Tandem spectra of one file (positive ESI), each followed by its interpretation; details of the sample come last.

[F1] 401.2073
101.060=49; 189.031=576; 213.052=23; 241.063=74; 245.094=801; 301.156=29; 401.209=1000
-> Candidate ion formulas, none certain: C20H34O6P+, score 0.56; C25H30NaO3+, score 0.09. Top candidate: [M+H]+ of C20H33O6P. If C20H34O6P+: peaks explained: 245.094 C11H18O4P+, 241.063 C11H14O4P+, 189.031 C7H10O4P+, 101.060 C5H9O2+. Eluted at 8.5 min.

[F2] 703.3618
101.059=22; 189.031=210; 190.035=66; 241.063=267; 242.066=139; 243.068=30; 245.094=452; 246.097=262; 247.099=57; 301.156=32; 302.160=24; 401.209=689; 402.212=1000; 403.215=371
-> Best ion formula, uncertain: C35H59O10P2+. The selected precursor is its M+2 isotope peak. Confidence 0.69. Eluted at 8.4 min.

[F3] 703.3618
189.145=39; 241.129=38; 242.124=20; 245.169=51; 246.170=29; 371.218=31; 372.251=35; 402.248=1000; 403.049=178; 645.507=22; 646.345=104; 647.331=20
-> Best ion formula, uncertain: C35H59O10P2+. The selected precursor is its M+2 isotope peak. Eluted at 8.4 min.

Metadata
Mass spectrometer: LTQ Velos ETD
Method: lipidomics LC-MS/MS positive mode
Run type: pooled QC
Study: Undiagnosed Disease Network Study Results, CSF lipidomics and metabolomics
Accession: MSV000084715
